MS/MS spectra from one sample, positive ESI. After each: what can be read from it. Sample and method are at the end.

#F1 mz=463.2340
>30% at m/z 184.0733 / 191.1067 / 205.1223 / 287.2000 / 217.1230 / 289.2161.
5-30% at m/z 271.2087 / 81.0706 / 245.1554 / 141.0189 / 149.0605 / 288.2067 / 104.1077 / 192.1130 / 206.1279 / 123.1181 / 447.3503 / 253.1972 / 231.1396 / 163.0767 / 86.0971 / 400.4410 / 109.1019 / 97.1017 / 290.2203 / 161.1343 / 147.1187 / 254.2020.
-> Precursor loses C6H8O6 to 287.2000. Fragments with one fitting formula: 141.0189 C6H5O4+, 109.1019 C8H13+, 104.1077 C5H14NO+, 97.1017 C7H13+, 86.0971 C5H12N+, 81.0706 C6H9+. Eluted at 293 s.

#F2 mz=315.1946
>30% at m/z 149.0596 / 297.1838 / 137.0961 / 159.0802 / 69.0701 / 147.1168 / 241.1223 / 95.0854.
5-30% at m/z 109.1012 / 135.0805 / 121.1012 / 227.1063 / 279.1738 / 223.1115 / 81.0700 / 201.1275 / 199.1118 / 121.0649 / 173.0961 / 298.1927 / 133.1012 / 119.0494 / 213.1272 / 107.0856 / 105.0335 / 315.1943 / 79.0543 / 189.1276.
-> Tentatively 4-Oxoretinoic acid, CC(C=CC1=C(C)C(=O)CCC1(C)C)=CC=CC(C)=CC(=O)O (C20H26O3, [M+H]+). Class: Prenol lipids. (p = 0.55). Eluted at 296 s.
Candidates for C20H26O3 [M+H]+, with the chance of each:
  4-Oxoretinoic acid, CC(C=CC1=C(C)C(=O)CCC1(C)C)=CC=CC(C)=CC(=O)O (0.55)
  DACP analog of retinoic acid, CC(=O)C1=C(C=CC(C)=CC=CC(C)=CC(=O)O)C(C)(C)CC1 (0.03)
  other (0.42)
Peak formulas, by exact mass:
  69.0701 C5H9+
  79.0543 C6H7+
  81.0700 C6H9+
  95.0854 C7H11+
  105.0335 C7H5O+
  107.0856 C8H11+
  109.1012 C8H13+
  119.0494 C8H7O+
  121.0649 C8H9O+
  121.1012 C9H13+
  133.1012 C10H13+
  135.0805 C9H11O+
  137.0961 C9H13O+
  147.1168 C11H15+
  149.0596 C9H9O2+
  159.0802 C11H11O+
  173.0961 C12H13O+
  189.1276 C13H17O+
  199.1118 C14H15O+
  201.1275 C14H17O+
  213.1272 C15H17O+
  227.1063 C15H15O2+
  241.1223 C16H17O2+
  279.1738 C20H23O+
  297.1838 C20H25O2+
  298.1927 C20H26O2+•
  315.1943 precursor

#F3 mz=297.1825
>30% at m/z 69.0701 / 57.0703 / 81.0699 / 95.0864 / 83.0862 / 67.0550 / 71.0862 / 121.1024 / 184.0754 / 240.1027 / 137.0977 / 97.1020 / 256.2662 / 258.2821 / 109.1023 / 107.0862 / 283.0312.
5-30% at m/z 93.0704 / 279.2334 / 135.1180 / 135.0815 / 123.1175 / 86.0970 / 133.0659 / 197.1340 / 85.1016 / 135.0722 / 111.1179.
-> Fragments with one fitting formula: 135.0815 C9H11O+, 123.1175 C9H15+, 111.1179 C8H15+, 107.0862 C8H11+, 97.1020 C7H13+, 95.0864 C7H11+, 93.0704 C7H9+, 86.0970 C5H12N+, 85.1016 C6H13+, 83.0862 C6H11+, 81.0699 C6H9+, 71.0862 C5H11+, 69.0701 C5H9+, 67.0550 C5H7+, 57.0703 C4H9+. Eluted at 297 s.

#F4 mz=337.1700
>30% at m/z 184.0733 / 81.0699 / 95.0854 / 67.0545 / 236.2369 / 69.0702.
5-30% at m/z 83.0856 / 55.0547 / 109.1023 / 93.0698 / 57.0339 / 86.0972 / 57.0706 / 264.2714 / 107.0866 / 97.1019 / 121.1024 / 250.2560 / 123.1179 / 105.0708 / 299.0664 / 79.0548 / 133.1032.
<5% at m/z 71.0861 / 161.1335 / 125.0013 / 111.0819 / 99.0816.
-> Fragments with one fitting formula: 123.1179 C9H15+, 109.1023 C8H13+, 107.0866 C8H11+, 105.0708 C8H9+, 97.1019 C7H13+, 95.0854 C7H11+, 93.0698 C7H9+, 86.0972 C5H12N+, 83.0856 C6H11+, 81.0699 C6H9+, 79.0548 C6H7+, 69.0702 C5H9+, 67.0545 C5H7+, 57.0706 C4H9+, 57.0339 C3H5O+, 55.0547 C4H7+. Eluted at 297 s.

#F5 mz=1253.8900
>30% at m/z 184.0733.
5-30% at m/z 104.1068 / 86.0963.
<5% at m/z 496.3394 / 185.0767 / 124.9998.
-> Fragments with one fitting formula: 104.1068 C5H14NO+, 86.0963 C5H12N+. Eluted at 305 s.

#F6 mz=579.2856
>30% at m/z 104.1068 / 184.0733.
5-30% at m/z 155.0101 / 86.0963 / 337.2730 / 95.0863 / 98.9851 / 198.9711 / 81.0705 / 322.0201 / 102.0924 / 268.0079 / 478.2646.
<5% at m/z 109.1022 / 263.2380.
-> Fragments with one fitting formula: 104.1068 C5H14NO+, 102.0924 C5H12NO+, 95.0863 C7H11+, 86.0963 C5H12N+, 81.0705 C6H9+. Eluted at 307 s.

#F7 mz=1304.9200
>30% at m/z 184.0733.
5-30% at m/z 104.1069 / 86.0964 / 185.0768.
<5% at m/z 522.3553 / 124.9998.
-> Fragments with one fitting formula: 104.1069 C5H14NO+, 86.0964 C5H12N+. Eluted at 310 s.

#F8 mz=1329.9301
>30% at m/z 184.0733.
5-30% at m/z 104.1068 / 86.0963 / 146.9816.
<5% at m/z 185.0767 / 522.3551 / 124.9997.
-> Fragments with one fitting formula: 104.1068 C5H14NO+, 86.0963 C5H12N+. Eluted at 312 s.

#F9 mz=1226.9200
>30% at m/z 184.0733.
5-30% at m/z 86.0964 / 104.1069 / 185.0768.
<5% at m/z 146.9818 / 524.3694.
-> Fragments with one fitting formula: 104.1069 C5H14NO+, 86.0964 C5H12N+. Eluted at 322 s.

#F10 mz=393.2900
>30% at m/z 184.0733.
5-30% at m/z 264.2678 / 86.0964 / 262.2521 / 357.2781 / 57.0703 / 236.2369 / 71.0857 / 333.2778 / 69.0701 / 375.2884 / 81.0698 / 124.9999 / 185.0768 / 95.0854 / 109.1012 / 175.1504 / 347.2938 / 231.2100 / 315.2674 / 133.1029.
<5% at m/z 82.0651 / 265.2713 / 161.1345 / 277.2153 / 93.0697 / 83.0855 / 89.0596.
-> Fragments with one fitting formula: 109.1012 C8H13+, 95.0854 C7H11+, 86.0964 C5H12N+, 81.0698 C6H9+, 71.0857 C5H11+, 69.0701 C5H9+, 57.0703 C4H9+. Eluted at 330 s.

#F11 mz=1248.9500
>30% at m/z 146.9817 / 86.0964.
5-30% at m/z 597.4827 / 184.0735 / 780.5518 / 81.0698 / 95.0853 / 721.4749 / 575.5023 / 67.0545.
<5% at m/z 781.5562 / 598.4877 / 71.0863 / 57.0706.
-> Fragments with one fitting formula: 95.0853 C7H11+, 86.0964 C5H12N+, 81.0698 C6H9+, 67.0545 C5H7+. Eluted at 341 s.

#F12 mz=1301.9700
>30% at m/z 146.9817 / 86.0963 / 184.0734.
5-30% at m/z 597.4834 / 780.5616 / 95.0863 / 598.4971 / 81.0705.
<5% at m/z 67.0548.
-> Fragments with one fitting formula: 95.0863 C7H11+, 86.0963 C5H12N+, 81.0705 C6H9+. Eluted at 348 s.

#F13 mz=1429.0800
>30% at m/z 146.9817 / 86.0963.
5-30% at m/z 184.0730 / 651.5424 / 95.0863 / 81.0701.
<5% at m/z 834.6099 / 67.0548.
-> Fragments with one fitting formula: 95.0863 C7H11+, 86.0963 C5H12N+, 81.0701 C6H9+. Eluted at 350 s.

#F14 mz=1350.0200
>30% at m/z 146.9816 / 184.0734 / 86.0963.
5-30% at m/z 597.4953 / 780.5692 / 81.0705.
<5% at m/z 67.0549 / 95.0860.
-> Fragments with one fitting formula: 86.0963 C5H12N+, 81.0705 C6H9+. Eluted at 353 s.

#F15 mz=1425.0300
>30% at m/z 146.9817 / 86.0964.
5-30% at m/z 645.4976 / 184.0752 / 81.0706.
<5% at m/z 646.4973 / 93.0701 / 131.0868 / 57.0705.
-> Fragments with one fitting formula: 86.0964 C5H12N+, 81.0706 C6H9+. Eluted at 353 s.

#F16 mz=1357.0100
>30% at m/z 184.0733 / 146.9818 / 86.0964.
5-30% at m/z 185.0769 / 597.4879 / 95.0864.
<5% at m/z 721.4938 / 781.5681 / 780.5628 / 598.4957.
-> Fragments with one fitting formula: 95.0864 C7H11+, 86.0964 C5H12N+. Eluted at 353 s.

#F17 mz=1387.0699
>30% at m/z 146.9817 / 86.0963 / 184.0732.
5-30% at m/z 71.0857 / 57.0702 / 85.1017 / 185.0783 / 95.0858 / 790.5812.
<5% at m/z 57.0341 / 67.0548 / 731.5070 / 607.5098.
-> Fragments with one fitting formula: 95.0858 C7H11+, 86.0963 C5H12N+, 85.1017 C6H13+, 71.0857 C5H11+, 57.0702 C4H9+. Eluted at 359 s.

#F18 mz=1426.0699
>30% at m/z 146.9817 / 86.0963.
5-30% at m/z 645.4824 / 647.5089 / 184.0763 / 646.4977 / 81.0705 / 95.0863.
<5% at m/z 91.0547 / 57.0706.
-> Fragments with one fitting formula: 95.0863 C7H11+, 86.0963 C5H12N+, 81.0705 C6H9+. Eluted at 359 s.

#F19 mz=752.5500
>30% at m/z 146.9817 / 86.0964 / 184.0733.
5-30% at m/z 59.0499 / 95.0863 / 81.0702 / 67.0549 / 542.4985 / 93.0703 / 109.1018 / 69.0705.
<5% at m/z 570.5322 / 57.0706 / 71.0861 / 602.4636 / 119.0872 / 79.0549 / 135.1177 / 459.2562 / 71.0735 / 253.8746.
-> Fragments with one fitting formula: 109.1018 C8H13+, 95.0863 C7H11+, 93.0703 C7H9+, 86.0964 C5H12N+, 81.0702 C6H9+, 69.0705 C5H9+, 67.0549 C5H7+, 59.0499 C3H7O+. Eluted at 367 s.

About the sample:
Organism or sample type: Homo sapiens
MS platform: Q Exactive
Preparation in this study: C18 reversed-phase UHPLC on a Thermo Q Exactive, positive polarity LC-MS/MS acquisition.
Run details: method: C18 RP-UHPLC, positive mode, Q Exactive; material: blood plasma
Project: ONR HumanStudy
Accession: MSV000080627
